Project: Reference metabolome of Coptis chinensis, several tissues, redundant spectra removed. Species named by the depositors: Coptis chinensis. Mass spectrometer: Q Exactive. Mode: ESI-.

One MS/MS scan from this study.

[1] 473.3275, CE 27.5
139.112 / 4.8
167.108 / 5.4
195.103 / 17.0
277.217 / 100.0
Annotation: Tentative composition C29H45O5-.
Assigned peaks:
277.217 = C18H29O2-
195.103 = C11H15O3-
167.108 = C10H15O2-
139.112 = C9H15O-
